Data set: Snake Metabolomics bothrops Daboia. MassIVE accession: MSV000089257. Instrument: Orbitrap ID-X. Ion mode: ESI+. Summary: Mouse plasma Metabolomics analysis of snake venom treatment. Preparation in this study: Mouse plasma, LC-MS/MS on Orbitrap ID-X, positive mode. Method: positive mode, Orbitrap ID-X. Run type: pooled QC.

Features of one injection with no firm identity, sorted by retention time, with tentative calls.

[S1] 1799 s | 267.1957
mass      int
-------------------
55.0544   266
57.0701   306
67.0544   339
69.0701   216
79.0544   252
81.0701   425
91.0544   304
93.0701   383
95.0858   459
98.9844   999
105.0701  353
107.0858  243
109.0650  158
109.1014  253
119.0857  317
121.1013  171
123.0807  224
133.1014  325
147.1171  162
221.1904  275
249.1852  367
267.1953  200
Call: Precursor loses H2O to 249.1852, CH2O2 to 221.1904. Peaks explained: 95.0858 C7H11+, 93.0701 C7H9+, 81.0701 C6H9+. The ion is C16H27O3+. Confidence 0.99.

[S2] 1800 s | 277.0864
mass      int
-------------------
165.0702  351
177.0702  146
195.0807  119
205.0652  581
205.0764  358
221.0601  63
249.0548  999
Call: Precursor loses C2H4 to 249.0548. Assigned ions: 249.0548 C16H9O3+, 205.0652 C15H9O+. Best ion formula, uncertain: C18H13O3+. Confidence 0.86.
Chance of each structure for C18H14O4 [M+H-H2O]+: 5-ethoxycarbonylphenanthrene-4-carboxylic acid, CCOC(=O)c1cccc2ccc3cccc(C(=O)O)c3c12 (33%); other (67%)

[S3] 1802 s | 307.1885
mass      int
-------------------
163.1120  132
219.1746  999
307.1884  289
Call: Candidate ion formulas, none certain: C16H28NaO4+, score 0.14. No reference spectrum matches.

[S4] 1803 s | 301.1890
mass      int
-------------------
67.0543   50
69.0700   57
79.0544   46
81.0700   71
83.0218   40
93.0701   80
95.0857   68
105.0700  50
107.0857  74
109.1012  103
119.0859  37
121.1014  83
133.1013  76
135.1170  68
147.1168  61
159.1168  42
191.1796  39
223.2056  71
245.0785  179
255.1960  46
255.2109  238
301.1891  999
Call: Likely formula C16H26N2O2 ([M+Na]+, ion C16H26N2NaO2+). This ion alone may not settle the call. Confidence 0.91.

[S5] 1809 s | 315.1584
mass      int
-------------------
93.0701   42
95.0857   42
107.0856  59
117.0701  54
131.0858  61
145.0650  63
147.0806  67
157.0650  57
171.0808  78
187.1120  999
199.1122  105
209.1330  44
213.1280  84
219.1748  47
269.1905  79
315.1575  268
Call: Likely formula C17H24O4 ([M+Na]+, ion C17H24NaO4+). This scan alone may not settle the call. Confidence 0.75.

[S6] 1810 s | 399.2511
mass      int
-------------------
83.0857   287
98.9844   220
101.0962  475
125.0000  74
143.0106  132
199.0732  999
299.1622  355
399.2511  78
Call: Fragment formulas: 299.1622 C12H28O6P+, 199.0732 C6H16O5P+, 101.0962 C6H13O+. Likely Tri(butoxyethyl)phosphate, CCCCOCCOP(=O)(OCCOCCCC)OCCOCCCC (C18H39O7P, [M+H]+). Confidence 0.89.
Chance of each structure for C18H39O7P [M+H]+: Tri(butoxyethyl)phosphate, CCCCOCCOP(=O)(OCCOCCCC)OCCOCCCC (89%); other (11%)

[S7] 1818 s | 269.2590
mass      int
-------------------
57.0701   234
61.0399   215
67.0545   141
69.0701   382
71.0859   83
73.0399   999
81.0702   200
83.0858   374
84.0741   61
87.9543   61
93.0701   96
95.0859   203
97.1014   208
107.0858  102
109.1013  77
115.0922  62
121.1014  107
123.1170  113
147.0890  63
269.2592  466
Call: Fragments: 83.0858 C6H11+, 73.0399 C2H5N2O+, 69.0701 C5H9+, 57.0701 C4H9+. Likely formula C16H32N2O ([M+H]+, ion C16H33N2O+). Confidence 0.74.

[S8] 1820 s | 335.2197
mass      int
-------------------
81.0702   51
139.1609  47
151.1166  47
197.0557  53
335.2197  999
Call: Best ion formula, uncertain: C18H32NaO4+.

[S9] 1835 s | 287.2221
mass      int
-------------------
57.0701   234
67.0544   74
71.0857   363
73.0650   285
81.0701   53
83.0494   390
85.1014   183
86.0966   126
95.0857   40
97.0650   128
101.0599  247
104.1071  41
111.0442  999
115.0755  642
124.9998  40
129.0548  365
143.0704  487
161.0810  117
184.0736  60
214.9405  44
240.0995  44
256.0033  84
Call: Formula: undetermined. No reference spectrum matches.

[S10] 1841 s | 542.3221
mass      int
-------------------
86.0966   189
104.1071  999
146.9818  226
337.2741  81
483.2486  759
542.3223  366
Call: Precursor loses C3H9N to 483.2486. Likely formula C26H50NO7P ([M+Na]+, ion C26H50NNaO7P+). Confidence 0.96.

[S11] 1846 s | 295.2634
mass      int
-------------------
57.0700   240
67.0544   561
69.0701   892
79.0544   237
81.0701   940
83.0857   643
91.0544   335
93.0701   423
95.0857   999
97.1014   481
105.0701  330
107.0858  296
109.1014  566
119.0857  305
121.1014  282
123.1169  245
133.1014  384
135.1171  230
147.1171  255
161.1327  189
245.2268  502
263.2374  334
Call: Precursor loses CH4O to 263.2374. A weak lead: FA 18:1;O methyl ester, C19H36O3, [M+H-H2O]+. Confidence 0.66.

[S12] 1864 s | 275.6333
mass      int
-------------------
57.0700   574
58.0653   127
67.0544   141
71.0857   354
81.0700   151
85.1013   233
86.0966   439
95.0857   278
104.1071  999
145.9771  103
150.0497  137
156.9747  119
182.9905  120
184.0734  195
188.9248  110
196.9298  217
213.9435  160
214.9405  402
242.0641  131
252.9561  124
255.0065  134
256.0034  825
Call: Formula: undetermined. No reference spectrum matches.

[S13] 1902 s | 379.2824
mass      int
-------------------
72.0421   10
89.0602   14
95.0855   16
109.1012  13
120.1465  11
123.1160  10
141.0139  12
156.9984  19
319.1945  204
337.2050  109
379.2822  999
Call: Formula: undetermined. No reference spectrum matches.

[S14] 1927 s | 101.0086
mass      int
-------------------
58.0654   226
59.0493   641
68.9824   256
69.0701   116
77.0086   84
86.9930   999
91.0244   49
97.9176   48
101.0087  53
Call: Probably not a sample metabolite as such: magnesium adduct ion, MgC2H5O3+. Confidence 0.75.

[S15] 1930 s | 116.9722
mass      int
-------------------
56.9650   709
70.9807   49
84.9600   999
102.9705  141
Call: Likely inorganic or metal-containing ion. Confidence 0.80.

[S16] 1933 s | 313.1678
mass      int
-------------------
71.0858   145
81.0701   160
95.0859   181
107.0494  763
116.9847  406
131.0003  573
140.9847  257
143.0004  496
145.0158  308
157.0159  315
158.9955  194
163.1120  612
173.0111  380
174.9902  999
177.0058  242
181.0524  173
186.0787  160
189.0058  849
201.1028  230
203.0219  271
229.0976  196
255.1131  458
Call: Formula: undetermined. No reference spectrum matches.

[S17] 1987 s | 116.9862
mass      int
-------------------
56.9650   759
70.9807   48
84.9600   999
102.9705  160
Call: Likely inorganic or metal-containing ion. Confidence 0.80.

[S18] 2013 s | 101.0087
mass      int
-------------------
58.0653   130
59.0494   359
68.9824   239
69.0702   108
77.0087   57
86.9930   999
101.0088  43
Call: Probably not a sample metabolite as such: magnesium adduct ion, MgC2H5O3+. Confidence 0.75.

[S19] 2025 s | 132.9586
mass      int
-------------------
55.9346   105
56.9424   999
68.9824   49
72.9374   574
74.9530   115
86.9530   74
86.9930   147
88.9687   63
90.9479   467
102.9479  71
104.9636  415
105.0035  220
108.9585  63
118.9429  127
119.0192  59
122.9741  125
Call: Likely inorganic or metal-containing ion. Confidence 0.80.

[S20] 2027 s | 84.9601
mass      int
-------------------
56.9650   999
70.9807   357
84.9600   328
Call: Probably not a sample metabolite as such: calcium adduct ion, CaCHO2+. Confidence 0.93.

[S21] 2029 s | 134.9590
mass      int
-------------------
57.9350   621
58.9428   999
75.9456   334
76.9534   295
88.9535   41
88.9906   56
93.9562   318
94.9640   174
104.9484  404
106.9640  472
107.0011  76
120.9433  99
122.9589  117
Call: Likely inorganic or metal-containing ion. Confidence 0.80.

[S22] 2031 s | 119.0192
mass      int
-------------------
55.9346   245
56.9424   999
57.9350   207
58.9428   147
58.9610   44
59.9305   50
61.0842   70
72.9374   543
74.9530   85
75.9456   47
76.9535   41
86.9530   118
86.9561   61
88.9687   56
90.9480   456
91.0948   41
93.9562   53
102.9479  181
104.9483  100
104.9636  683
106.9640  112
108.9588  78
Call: Likely inorganic or metal-containing ion. Confidence 0.80.
